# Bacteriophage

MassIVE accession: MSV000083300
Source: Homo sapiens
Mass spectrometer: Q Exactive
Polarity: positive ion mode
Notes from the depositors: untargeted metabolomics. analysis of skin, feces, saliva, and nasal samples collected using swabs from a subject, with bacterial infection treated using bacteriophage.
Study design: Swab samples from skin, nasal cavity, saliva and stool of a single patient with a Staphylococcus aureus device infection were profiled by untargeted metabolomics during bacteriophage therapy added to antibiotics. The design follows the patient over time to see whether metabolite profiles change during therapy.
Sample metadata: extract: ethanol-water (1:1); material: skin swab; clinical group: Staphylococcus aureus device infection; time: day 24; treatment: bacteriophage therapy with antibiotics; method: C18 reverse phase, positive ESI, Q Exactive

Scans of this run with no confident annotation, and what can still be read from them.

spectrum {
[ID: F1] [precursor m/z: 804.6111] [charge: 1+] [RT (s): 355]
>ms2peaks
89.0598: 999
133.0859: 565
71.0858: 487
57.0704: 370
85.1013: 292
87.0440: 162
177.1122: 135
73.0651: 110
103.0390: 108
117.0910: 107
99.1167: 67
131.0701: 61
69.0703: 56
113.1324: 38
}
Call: Low-mass fragments fit 133.0859 C6H13O3+, 131.0701 C6H11O3+, 117.0910 C6H13O2+, 103.0390 C4H7O3+, 99.1167 C7H15+, 89.0598 C4H9O2+, 87.0440 C4H7O2+, 85.1013 C6H13+, 73.0651 C4H9O+, 71.0858 C5H11+, 69.0703 C5H9+, 57.0704 C4H9+. Possible markers: 133.0859 (polyethylene glycol unit), 89.0598 (polyethylene glycol unit).

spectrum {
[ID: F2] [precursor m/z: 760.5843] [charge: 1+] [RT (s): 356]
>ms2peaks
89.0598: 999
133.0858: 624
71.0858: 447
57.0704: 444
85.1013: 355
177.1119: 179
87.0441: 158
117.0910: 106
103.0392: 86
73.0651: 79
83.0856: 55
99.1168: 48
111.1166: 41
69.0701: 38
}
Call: Low-mass fragments fit 133.0858 C6H13O3+, 117.0910 C6H13O2+, 103.0392 C4H7O3+, 89.0598 C4H9O2+, 87.0441 C4H7O2+, 85.1013 C6H13+, 83.0856 C6H11+, 73.0651 C4H9O+, 71.0858 C5H11+, 57.0704 C4H9+. Possible markers: 133.0858 (polyethylene glycol unit), 89.0598 (polyethylene glycol unit).

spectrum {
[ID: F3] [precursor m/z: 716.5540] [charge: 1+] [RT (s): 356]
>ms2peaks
89.0598: 999 = C4H9O2+
133.0859: 637 = C6H13O3+
71.0858: 480 = C5H11+
57.0704: 415 = C4H9+
85.1013: 352 = C6H13+
177.1122: 185 = C8H17O4+
87.0441: 143 = C4H7O2+
103.0390: 125 = C4H7O3+
117.0909: 103 = C6H13O2+
73.0651: 81 = C4H9O+
83.0855: 59 = C6H11+
131.0702: 51 = C6H11O3+
99.1170: 42 = C7H15+
111.1169: 41 = C8H15+
}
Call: [M+NH4]+ of C36H74O12; a weak lead is CCCCCCCCCCCCCCOCCOCCOCCOCCOCCOCCOCCOCCOCCOCCOCCO or something close to it.
Ranked candidates for C36H74O12 [M+NH4]+: CCCCCCCCCCCCCCOCCOCCOCCOCCOCCOCCOCCOCCOCCOCCOCCO, p=56%; something else, p=44%

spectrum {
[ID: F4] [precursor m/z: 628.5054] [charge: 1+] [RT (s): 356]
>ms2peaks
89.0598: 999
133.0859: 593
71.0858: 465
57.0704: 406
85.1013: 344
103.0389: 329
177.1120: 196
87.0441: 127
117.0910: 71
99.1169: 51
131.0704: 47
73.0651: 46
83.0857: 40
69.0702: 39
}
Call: Low-mass fragments fit 133.0859 C6H13O3+, 117.0910 C6H13O2+, 103.0389 C4H7O3+, 99.1169 C7H15+, 89.0598 C4H9O2+, 87.0441 C4H7O2+, 85.1013 C6H13+, 71.0858 C5H11+, 57.0704 C4H9+. Possible markers: 133.0859 (polyethylene glycol unit), 89.0598 (polyethylene glycol unit). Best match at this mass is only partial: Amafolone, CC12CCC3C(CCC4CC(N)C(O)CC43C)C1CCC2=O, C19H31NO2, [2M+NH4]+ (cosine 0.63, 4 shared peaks).

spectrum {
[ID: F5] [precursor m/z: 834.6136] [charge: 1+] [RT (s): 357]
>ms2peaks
89.0598: 999 = C4H9O2+
133.0859: 499 = C6H13O3+
71.0858: 305 = C5H11+
57.0704: 304 = C4H9+
85.1013: 197 = C6H13+
87.0442: 167 = C4H7O2+
177.1121: 147 = C8H17O4+
117.0909: 96 = C6H13O2+
73.0651: 81 = C4H9O+
131.0702: 35
99.1167: 33
97.1013: 32
183.2107: 31
113.1326: 29
}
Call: C41H88NO15+; most likely C41H84O15 as [M+NH4]+. No structure assigned.
Ranked candidates for C41H84O15 [M+NH4]+: CCCCCCCCCCCCCOCCOCCOCCOCCOCCOCCOCCOCCOCCOCCOCCOCCOCCOCCO, p=28%; CC(C)CCCCCCCCCCOCCOCCOCCOCCOCCOCCOCCOCCOCCOCCOCCOCCOCCOCCO, p=6%; something else, p=66%

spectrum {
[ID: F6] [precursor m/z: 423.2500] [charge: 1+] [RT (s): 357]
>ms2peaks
180.9896: 999 = C4H6O6P+
162.9791: 208 = C4H4O5P+
152.9947: 188 = C3H6O5P+
237.0523: 120 = C8H14O6P+
199.0001: 70 = C4H8O7P+
311.1256: 36
57.0704: 27
293.1151: 27
134.9839: 25
89.0598: 21
255.0633: 12
367.1879: 12
}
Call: Likely dibutyl 2-dibutoxyphosphorylbutanedioate, CCCCOC(=O)CC(C(=O)OCCCC)P(=O)(OCCCC)OCCCC (C20H39O7P, [M+H]+).
Ranked candidates for C20H39O7P [M+H]+: dibutyl 2-dibutoxyphosphorylbutanedioate, CCCCOC(=O)CC(C(=O)OCCCC)P(=O)(OCCCC)OCCCC, p=75%; something else, p=25%

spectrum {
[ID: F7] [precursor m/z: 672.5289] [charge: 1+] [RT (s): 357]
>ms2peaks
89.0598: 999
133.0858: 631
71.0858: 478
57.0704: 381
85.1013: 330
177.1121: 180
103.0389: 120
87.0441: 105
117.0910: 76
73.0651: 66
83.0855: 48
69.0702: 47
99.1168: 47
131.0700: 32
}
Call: Low-mass fragments fit 133.0858 C6H13O3+, 117.0910 C6H13O2+, 103.0389 C4H7O3+, 89.0598 C4H9O2+, 87.0441 C4H7O2+, 85.1013 C6H13+, 73.0651 C4H9O+, 71.0858 C5H11+, 57.0704 C4H9+. Possible markers: 133.0858 (polyethylene glycol unit), 89.0598 (polyethylene glycol unit).

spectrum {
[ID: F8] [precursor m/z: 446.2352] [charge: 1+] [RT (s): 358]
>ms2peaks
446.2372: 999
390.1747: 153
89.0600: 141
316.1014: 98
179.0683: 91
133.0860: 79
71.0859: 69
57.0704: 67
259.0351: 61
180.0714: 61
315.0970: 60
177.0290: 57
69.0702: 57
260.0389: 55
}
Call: C20H39NaO7P+; most likely C20H39O7P as [M+Na]+. No structure assigned. The selected precursor is its M+1 isotope peak.

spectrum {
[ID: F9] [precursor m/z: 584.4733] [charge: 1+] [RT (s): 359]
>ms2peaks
89.0597: 999 = C4H9O2+
133.0858: 617 = C6H13O3+
71.0858: 530 = C5H11+
57.0704: 393 = C4H9+
85.1012: 365 = C6H13+
177.1120: 198 = C8H17O4+
103.0389: 113 = C4H7O3+
87.0441: 69 = C4H7O2+
371.2273: 63 = C16H35O9+
117.0909: 55 = C6H13O2+
73.0650: 45 = C4H9O+
83.0856: 44 = C6H11+
69.0702: 43 = C5H9+
99.1167: 40 = C7H15+
}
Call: [M+NH4]+ of C30H62O9; a weak lead is CCCCCCCCCCCCCCOCCOCCOCCOCCOCCOCCOCCOCCO or something close to it.
Ranked candidates for C30H62O9 [M+NH4]+: CCCCCCCCCCCCCCOCCOCCOCCOCCOCCOCCOCCOCCO, p=51%; something else, p=49%

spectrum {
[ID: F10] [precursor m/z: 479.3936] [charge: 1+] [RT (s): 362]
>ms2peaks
89.0598: 999
71.0858: 571 = C5H11+
133.0858: 531
57.0704: 525 = C4H9+
85.1012: 398 = C6H13+
177.1121: 122
103.0390: 106 = C4H7O3+
283.1751: 80 = C12H27O7+
87.0441: 60 = C4H7O2+
83.0855: 59 = C6H11+
69.0702: 50 = C5H9+
107.0701: 36
117.0911: 31
99.1166: 31
}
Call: [M+H]+ of C26H54O7; a weak lead is 3,6,9,12,15,18-Hexaoxadotriacontan-1-ol, CCCCCCCCCCCCCCOCCOCCOCCOCCOCCOCCO or something close to it.
Ranked candidates for C26H54O7 [M+H]+: 3,6,9,12,15,18-Hexaoxadotriacontan-1-ol, CCCCCCCCCCCCCCOCCOCCOCCOCCOCCOCCO, p=66%; something else, p=34%

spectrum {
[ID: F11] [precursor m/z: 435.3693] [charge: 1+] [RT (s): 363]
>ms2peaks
89.0597: 999
71.0858: 709 = C5H11+
57.0704: 624 = C4H9+
133.0858: 605
85.1012: 490 = C6H13+
239.1489: 182 = C10H23O6+
103.0389: 108 = C4H7O3+
177.1120: 100
69.0701: 65 = C5H9+
99.1168: 64 = C7H15+
103.0754: 55 = C5H11O2+
83.0855: 54 = C6H11+
151.0965: 44 = C6H15O4+
107.0703: 43 = C4H11O3+
}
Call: [M+H]+ of C24H50O6; a weak lead is CCCCCCCCCCCCCCOCCOCCOCCOCCOCCO or something close to it. Class: Organooxygen compounds.
Ranked candidates for C24H50O6 [M+H]+: CCCCCCCCCCCCCCOCCOCCOCCOCCOCCO, p=53%; something else, p=47%

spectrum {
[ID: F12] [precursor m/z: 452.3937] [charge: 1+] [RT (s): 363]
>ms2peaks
89.0597: 999
133.0858: 712
71.0858: 697 = C5H11+
57.0703: 541 = C4H9+
85.1012: 479 = C6H13+
239.1488: 346 = C10H23O6+
103.0389: 292 = C4H7O3+
435.3691: 244 = C24H51O6+
103.0753: 129 = C5H11O2+
177.1121: 117
207.1226: 84 = C9H19O5+
121.0860: 71 = C5H13O3+
131.0701: 60 = C6H11O3+
59.0496: 60 = C3H7O+
}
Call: [M+NH4]+ of C24H50O6; a weak lead is CCCCCCCCCCCCCCOCCOCCOCCOCCOCCO or something close to it.
Ranked candidates for C24H50O6 [M+NH4]+: CCCCCCCCCCCCCCOCCOCCOCCOCCOCCO, p=56%; something else, p=44%

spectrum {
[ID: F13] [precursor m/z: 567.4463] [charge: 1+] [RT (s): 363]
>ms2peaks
89.0597: 999 = C4H9O2+
133.0858: 548 = C6H13O3+
71.0858: 450 = C5H11+
57.0704: 434 = C4H9+
85.1012: 333 = C6H13+
177.1118: 113 = C8H17O4+
103.0390: 60 = C4H7O3+
87.0441: 58 = C4H7O2+
69.0702: 56 = C5H9+
117.0909: 45 = C6H13O2+
83.0856: 42 = C6H11+
73.0651: 39
99.1168: 33
111.1166: 29
}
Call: [M+H]+ of C30H62O9; a weak lead is CCCCCCCCCCCCCCOCCOCCOCCOCCOCCOCCOCCOCCO or something close to it.
Ranked candidates for C30H62O9 [M+H]+: CCCCCCCCCCCCCCOCCOCCOCCOCCOCCOCCOCCOCCO, p=52%; something else, p=48%

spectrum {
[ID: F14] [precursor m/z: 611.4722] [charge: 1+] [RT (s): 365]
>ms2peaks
89.0597: 999 = C4H9O2+
133.0858: 617 = C6H13O3+
57.0703: 398 = C4H9+
71.0858: 391 = C5H11+
85.1013: 299 = C6H13+
177.1124: 109 = C8H17O4+
87.0439: 83 = C4H7O2+
97.1010: 47 = C7H13+
117.0910: 42 = C6H13O2+
73.0650: 39
83.0856: 35
69.0702: 34
127.1478: 31
107.0700: 30
}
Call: [M+H]+ of C32H66O10; a weak lead is CCCCCCCCCCCCCCOCCOCCOCCOCCOCCOCCOCCOCCOCCO or something close to it.
Ranked candidates for C32H66O10 [M+H]+: CCCCCCCCCCCCCCOCCOCCOCCOCCOCCOCCOCCOCCOCCO, p=56%; something else, p=44%

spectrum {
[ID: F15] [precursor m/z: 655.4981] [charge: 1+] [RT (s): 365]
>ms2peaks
89.0597: 999 = C4H9O2+
133.0858: 499 = C6H13O3+
71.0858: 377 = C5H11+
57.0704: 372 = C4H9+
85.1013: 319 = C6H13+
177.1123: 136 = C8H17O4+
87.0440: 91 = C4H7O2+
73.0650: 67 = C4H9O+
117.0909: 58 = C6H13O2+
97.1013: 36
127.1483: 31
592.0211: 30
69.0702: 26
83.0856: 25
}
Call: [M+H]+ of C34H70O11; a weak lead is CCCCCCCCCCCCCCOCCOCCOCCOCCOCCOCCOCCOCCOCCOCCO or something close to it. Class: Organooxygen compounds.
Ranked candidates for C34H70O11 [M+H]+: CCCCCCCCCCCCCCOCCOCCOCCOCCOCCOCCOCCOCCOCCOCCO, p=68%; something else, p=32%
